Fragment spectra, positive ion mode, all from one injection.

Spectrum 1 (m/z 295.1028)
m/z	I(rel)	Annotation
85.0279	37	C4H5O2+
86.0309	7
97.0280	100	C5H5O2+ (loss of C6H14O7)
103.0416	5
109.0290	8	C6H5O2+ (loss of C5H14O7)
115.0371	67
127.0384	14	C6H7O3+ (loss of C5H12O6)
133.0487	7	C5H9O4+ (loss of C6H10O5)
145.0500	15	C6H9O4+ (loss of C5H10O5)
Result: Ion formula C11H19O9+; adduct and structure open. This scan alone may not settle the call. (p = 0.97). Observed at 183 s.

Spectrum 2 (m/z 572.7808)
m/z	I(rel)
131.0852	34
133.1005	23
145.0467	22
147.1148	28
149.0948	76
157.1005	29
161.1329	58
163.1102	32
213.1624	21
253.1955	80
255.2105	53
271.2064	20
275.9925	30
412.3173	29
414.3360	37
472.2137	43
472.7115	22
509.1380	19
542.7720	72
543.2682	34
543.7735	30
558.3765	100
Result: By mass alone: 157.1005 C12H13+, 133.1005 C10H13+, 131.0852 C10H11+. Observed at 180 s.

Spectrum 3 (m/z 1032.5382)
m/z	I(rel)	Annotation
115.0380	1	C5H7O3+
127.0381	1	C6H7O3+
133.0491	1	C5H9O4+
145.0491	2	C6H9O4+
163.0600	2	C6H11O5+
253.1942	3	C19H25+
254.1980	1
271.2054	1	C19H27O+
295.1031	1
325.1123	1	C12H21O10+
396.3252	6	C27H42NO+
397.3282	2
414.3360	11	C27H44NO2+
415.3387	3
576.3881	4	C33H54NO7+
577.3925	2
870.4810	1	C44H72NO16+ (loss of C6H10O5)
900.4949	1	C45H74NO17+ (loss of C5H8O4)
1014.5266	1	C50H80NO20+ (loss of H2O)
1032.5367	100	C50H82NO21+ precursor
Result: [M+H]+ of C50H81NO21; a weak lead is CC1CC(O)C2C(C)C3C(CC4C5CC=C6CC(OC7OC(CO)C(OC8OC(CO)C(O)C(OC9OCC(O)C(O)C9O)C8OC8OC(CO)C(O)C(O)C8O)C(O)C7O)CCC6(C)C5CCC43C)N2C1 or something close to it. Class: Steroids and steroid derivatives. (p = 0.52). Observed at 182 s.
Ranked candidates for C50H81NO21 [M+H]+: 0.29 Dehydrotomatine, CC1CCC2(NC1)OC1CC3C4CC=C5CC(OC6OC(CO)C(OC7OC(CO)C(O)C(OC8OCC(O)C(O)C8O)C7OC7OC(CO)C(O)C(O)C7O)C(O)C6O)CCC5(C)C4CCC3(C)C1C2C; 0.09 CC1CCC2(C)C(=NC1)OC1CC3C4CCC5CC(OC6OC(CO)C(OC7OC(CO)C(O)C(OC8OCC(O)C(O)C8O)C7OC7OC(CO)C(O)C(O)C7O)C(O)C6O)CCC5(C)C4CCC3(C)C12; 0.06 CC1CC(O)C2C(C)C3C(CC4C5CC=C6CC(OC7OC(CO)C(OC8OC(CO)C(O)C(OC9OCC(O)C(O)C9O)C8OC8OC(CO)C(O)C(O)C8O)C(O)C7O)CCC6(C)C5CCC43C)N2C1; 0.56 something else

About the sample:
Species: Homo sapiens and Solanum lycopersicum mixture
Acquired on: maXis
Run details: serum percent: 0; extract: 70/30 methanol/water, SPE Oasis HLB; material: mixture of human serum (NIST SRM 1950), human fecal extracts and tomato seedling extract
Study: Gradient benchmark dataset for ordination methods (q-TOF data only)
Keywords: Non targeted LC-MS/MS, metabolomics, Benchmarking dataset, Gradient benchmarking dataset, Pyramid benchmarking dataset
